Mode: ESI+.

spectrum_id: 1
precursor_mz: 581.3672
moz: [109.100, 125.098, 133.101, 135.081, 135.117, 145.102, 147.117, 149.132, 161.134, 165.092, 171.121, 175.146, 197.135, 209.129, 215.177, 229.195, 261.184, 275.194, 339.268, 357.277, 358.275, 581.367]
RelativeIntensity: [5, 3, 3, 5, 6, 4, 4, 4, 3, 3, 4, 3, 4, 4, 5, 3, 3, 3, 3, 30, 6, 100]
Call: Low-mass fragments fit 165.092 C10H13O2+, 147.117 C11H15+, 145.102 C11H13+, 135.117 C10H15+, 135.081 C9H11O+, 133.101 C10H13+. Formula: undetermined. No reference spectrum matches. tR 8.7 min.

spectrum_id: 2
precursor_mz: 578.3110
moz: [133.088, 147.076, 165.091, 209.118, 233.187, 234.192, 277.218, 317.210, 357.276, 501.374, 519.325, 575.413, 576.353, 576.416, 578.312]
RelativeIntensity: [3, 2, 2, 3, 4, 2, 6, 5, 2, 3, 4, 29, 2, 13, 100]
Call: Tentative composition C29H49NNaO7S+. Another ion of the same compound would help confirm this. tR 7.4 min.

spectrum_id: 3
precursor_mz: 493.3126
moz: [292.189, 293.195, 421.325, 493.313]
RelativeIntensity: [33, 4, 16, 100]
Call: C26H46NaO7+; most likely C26H46O7 as [M+Na]+. No structure assigned. Another ion of the same compound would help confirm this. tR 8.5 min.

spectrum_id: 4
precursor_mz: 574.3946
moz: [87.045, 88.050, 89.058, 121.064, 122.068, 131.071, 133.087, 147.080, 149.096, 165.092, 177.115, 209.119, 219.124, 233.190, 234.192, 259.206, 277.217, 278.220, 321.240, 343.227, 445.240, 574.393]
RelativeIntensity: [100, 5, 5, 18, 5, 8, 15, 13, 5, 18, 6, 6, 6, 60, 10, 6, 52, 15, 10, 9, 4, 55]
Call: Low-mass fragments fit 133.087 C6H13O3+, 131.071 C6H11O3+, 87.045 C4H7O2+. Formula: undetermined. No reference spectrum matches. tR 7.2 min.

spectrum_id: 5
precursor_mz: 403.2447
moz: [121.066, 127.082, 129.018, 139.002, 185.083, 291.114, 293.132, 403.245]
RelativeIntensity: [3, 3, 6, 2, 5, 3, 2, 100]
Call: Tentative composition C22H36NaO5+. A better scan would help confirm this. tR 7.4 min.

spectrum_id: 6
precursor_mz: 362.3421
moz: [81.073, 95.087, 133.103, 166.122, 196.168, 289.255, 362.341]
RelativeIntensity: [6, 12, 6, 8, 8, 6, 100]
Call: Tentative composition C24H44NO+. tR 9.0 min.

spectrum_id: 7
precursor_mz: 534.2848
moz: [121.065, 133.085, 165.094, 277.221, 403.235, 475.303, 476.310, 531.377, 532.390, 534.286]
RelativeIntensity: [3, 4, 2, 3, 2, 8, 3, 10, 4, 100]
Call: Tentative composition C27H45NNaO6S+. tR 7.5 min.

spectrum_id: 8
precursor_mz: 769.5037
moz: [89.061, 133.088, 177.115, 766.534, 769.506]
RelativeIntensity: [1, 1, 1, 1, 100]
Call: Tentative composition C40H74NaO12+. Another ion of the same compound would help confirm this. tR 7.7 min.

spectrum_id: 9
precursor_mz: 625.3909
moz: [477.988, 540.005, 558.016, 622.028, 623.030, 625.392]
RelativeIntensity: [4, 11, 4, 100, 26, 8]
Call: Composition C32H58NaO10+; not identified further. Another ion of the same compound would help confirm this. Some main peaks are unassigned, so the spectrum may be mixed. tR 8.8 min.

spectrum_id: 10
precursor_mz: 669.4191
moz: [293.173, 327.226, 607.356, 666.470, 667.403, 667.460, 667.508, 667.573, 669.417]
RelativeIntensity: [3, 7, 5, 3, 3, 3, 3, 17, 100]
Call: Composition C34H62NaO11+; not identified further. Another ion of the same compound would help confirm this. tR 8.4 min.

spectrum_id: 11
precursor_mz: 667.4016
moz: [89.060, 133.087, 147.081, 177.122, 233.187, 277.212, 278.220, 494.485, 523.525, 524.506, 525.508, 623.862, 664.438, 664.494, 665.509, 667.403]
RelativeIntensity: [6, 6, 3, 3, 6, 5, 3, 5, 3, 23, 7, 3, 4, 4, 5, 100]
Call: Tentative composition C34H60NaO11+. Another ion of the same compound would help confirm this. tR 8.9 min.

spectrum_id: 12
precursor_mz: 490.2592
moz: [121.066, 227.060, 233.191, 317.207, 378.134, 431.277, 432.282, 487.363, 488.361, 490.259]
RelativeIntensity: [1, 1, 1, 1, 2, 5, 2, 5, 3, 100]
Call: Tentative composition C25H41NNaO5S+. Another ion of the same compound would help confirm this. tR 7.5 min.

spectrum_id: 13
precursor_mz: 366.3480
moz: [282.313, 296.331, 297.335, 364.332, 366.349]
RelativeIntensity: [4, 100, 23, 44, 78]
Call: Ranked ion formulas (unconfirmed): C22H44N3O+, score 0.70. The first would be C22H43N3O as [M+H]+. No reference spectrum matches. tR 7.5 min.

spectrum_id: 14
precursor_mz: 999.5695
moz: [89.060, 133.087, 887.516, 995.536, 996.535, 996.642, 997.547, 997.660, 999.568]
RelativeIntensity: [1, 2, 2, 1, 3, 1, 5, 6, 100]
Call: Low-mass fragments fit 133.087 C6H13O3+, 89.060 C4H9O2+. Formula: undetermined. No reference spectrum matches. tR 8.6 min.

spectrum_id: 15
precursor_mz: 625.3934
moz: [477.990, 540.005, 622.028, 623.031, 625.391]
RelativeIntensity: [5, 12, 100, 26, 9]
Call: Tentative composition C32H58NaO10+. Another ion of the same compound would help confirm this. Some main peaks are unassigned, so the spectrum may be mixed. tR 8.7 min.

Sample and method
Organism or sample type: Homo sapiens
MS platform: maXis
Preparation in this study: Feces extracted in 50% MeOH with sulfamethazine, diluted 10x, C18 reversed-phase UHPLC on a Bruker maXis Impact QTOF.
Sample metadata: method: C18 RP-UHPLC, Bruker maXis Impact; treatment: with buffer; material: feces; clinical group: HIV infection with opioid and methamphetamine addiction; extract: 50% methanol
Title: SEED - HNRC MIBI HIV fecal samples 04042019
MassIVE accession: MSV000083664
